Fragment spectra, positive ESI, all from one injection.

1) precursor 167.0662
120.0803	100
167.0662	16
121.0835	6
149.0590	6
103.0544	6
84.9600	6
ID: Formula: undetermined. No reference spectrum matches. Observed at 0.6 min.

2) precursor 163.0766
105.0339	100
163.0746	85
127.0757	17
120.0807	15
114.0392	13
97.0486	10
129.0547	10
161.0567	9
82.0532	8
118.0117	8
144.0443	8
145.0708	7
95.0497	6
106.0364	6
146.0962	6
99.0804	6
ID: By mass alone: 99.0804 C6H11O+, 95.0497 C6H7O+. Formula: undetermined. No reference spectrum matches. Observed at 0.6 min.

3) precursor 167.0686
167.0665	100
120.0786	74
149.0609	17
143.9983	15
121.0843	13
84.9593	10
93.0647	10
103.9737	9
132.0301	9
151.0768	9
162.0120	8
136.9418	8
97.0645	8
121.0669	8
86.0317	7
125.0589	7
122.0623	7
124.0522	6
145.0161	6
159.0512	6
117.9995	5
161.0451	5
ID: Likely inorganic or metal-containing ion. A better scan would help confirm this. (p = 0.60). Observed at 0.7 min.

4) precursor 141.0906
97.0648	100	C6H9O+ loss of C2H4O
141.0898	71	C8H13O2+ precursor
103.0210	6
127.0512	5
121.0330	5
96.0389	5
117.0365	4
119.0226	4
132.9737	4
85.0281	4	C4H5O2+ loss of C4H8
95.0503	4
ID: Ion formula C8H13O2+; adduct and structure open. A better scan would help confirm this. (p = 0.98). Observed at 0.7 min.

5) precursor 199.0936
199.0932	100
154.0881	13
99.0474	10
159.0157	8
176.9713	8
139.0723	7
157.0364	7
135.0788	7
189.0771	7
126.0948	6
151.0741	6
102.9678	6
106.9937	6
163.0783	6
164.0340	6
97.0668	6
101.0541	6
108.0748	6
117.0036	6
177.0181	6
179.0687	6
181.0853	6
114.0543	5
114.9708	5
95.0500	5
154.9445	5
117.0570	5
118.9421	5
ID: Best ion formula, uncertain: C8H16NaO4+. This ion alone may not settle the call. Observed at 0.7 min.

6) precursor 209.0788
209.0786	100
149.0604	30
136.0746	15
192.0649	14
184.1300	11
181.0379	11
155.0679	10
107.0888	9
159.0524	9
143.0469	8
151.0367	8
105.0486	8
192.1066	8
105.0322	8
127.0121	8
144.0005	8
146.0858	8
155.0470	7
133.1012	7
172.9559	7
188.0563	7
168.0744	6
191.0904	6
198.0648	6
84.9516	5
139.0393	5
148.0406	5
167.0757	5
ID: Best ion formula, uncertain: C9H14NaO4+. A better scan would help confirm this. Observed at 0.8 min.

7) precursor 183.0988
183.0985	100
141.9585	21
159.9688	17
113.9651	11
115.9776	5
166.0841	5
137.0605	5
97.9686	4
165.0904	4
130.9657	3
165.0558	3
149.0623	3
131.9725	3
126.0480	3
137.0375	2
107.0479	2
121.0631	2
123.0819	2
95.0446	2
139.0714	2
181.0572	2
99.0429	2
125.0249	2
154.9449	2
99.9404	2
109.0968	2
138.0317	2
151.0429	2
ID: Likely inorganic or metal-containing ion. A better scan would help confirm this. (p = 0.78). Observed at 0.9 min.

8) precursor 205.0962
188.0706	100	C11H10NO2+ loss of NH3
146.0610	34
189.0724	20
159.0921	19	C10H11N2+ tryptophan immonium
195.0600	10
150.9842	9
144.0802	9	C10H10N+ loss of CH3NO2
141.0908	8
118.0668	8
143.0712	8
132.0807	8	C9H10N+ (*Cc1c[nH]c2ccccc12)
170.0589	8	C11H8NO+ loss of H2O + NH3
114.1437	7
179.0475	7
169.0568	6
143.0500	6
200.0695	6
98.0988	6
160.0613	5
182.0643	5
163.0797	5
119.9738	5
106.9924	5
146.0979	5
169.0808	5
177.9316	5
187.0577	5
84.0425	4
ID: [M+H]+ of C11H12N2O2, probably Tryptophan, NC(Cc1c[nH]c2ccccc12)C(=O)O. (p = 0.86). Observed at 0.9 min.
Chance of each structure for C11H12N2O2 [M+H]+: Tryptophan, NC(Cc1c[nH]c2ccccc12)C(=O)O (0.86) | none of these (0.14)

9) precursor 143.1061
143.1065	100	C8H15O2+ precursor
125.0963	58	C8H13O+ loss of H2O
107.0849	25	C8H11+ loss of 2 H2O
85.0642	22	C5H9O+ loss of C3H6O
97.1012	13	C7H13+ loss of CH2O2
83.0874	7
126.0972	4
ID: C8H15O2+; most likely C8H14O2 as [M+H]+. No structure assigned. (p = 0.78). Observed at 0.9 min.

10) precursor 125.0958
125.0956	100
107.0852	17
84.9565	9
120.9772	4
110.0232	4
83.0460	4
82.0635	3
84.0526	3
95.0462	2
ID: Ion formula C8H13O+; adduct and structure open. A better scan would help confirm this. Observed at 0.9 min.

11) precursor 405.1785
263.0797	100	C16H11N2O2+
245.0683	97	C13H11NO4+•
217.0772	69
359.1714	41
199.0629	29	C12H9NO2+•
246.0711	17
235.0823	12	C12H13NO4+•
200.0687	11
115.0561	8
257.0940	8	C19H13O+
173.0427	8
218.0782	7
403.1616	7
183.0987	7
405.1783	6	C24H25N2O4+ precursor
244.0702	6
105.0334	6	C7H5O+
213.1198	6
247.0830	6
258.9653	5
138.0021	5
145.0133	5
358.1372	5
163.0301	5
264.0786	5
288.0369	5
193.0522	4
229.0972	4	C13H13N2O2+
ID: Best ion formula, uncertain: C24H25N2O4+. A better scan would help confirm this. (p = 0.69). Observed at 1.0 min.

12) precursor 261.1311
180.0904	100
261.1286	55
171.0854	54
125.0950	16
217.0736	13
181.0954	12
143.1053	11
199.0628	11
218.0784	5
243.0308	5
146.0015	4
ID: Best ion formula, uncertain: C10H22NaO6+. This ion alone may not settle the call. Observed at 1.0 min.

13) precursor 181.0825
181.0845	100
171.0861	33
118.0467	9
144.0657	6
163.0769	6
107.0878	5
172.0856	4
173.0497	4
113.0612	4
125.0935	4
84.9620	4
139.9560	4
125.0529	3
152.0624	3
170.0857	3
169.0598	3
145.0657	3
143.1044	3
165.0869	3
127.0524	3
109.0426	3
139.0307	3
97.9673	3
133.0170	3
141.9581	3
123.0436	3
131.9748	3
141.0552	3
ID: Best ion formula, uncertain: C8H14NaO3+. This ion alone may not settle the call. Observed at 1.0 min.

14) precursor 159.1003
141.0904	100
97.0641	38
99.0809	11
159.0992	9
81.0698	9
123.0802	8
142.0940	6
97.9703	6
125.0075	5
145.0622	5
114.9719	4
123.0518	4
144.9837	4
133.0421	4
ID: Mass differences fit H2O to 141.0904. By mass alone: 99.0809 C6H11O+, 81.0698 C6H9+. Formula: undetermined. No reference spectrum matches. Observed at 1.1 min.

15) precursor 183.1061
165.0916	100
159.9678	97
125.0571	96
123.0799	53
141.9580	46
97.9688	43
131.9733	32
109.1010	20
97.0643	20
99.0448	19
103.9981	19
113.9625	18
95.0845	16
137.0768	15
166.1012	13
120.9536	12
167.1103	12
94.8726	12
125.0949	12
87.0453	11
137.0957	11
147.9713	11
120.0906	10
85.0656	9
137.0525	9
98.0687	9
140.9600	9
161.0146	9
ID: Likely inorganic or metal-containing ion. A better scan would help confirm this. (p = 0.78). Observed at 1.5 min.

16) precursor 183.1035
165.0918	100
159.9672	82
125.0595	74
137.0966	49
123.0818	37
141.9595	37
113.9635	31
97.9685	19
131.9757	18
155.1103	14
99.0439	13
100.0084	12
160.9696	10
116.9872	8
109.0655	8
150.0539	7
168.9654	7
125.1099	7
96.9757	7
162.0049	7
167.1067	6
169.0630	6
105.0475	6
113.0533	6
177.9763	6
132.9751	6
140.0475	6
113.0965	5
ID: Mass differences fit H2O to 165.0918, CH2O2 to 137.0966, C2H4O2 to 123.0818. By mass alone: 137.0966 C9H13O+, 113.0965 C7H13O+. Formula: undetermined. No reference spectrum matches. Observed at 1.5 min.

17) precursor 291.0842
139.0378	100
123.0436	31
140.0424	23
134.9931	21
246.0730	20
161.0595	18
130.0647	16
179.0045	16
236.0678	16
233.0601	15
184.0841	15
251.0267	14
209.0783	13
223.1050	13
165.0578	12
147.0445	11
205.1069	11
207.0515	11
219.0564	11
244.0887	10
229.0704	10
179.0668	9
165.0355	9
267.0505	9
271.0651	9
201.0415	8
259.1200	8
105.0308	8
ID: Best ion formula, uncertain: C13H16NaO6+. A better scan would help confirm this. Observed at 1.5 min.

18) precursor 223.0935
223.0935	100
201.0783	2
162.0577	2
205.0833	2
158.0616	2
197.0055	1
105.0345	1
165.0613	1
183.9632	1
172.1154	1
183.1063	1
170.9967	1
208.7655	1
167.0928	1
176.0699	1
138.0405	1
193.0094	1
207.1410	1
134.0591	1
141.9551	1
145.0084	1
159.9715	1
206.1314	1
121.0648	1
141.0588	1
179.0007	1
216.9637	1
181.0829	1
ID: Best ion formula, uncertain: C10H16NaO4+. A better scan would help confirm this. Observed at 1.6 min.

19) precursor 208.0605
162.0550	100	C9H8NO2+ loss of CH2O2
208.0617	19	C10H10NO4+ precursor
190.0490	14	C10H8NO3+ loss of H2O
163.0588	10
187.0892	7
147.0494	7
197.0166	6
134.0607	5
191.0556	5
145.0467	4
158.0380	4
ID: C10H10NO4+; most likely C10H9NO4 as [M+H]+. No structure assigned. A better scan would help confirm this. (p = 0.88). Observed at 1.6 min.

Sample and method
Source: Homo sapiens
Acquired on: maXis
Material: feces
Project: Danone fermentation study
Repository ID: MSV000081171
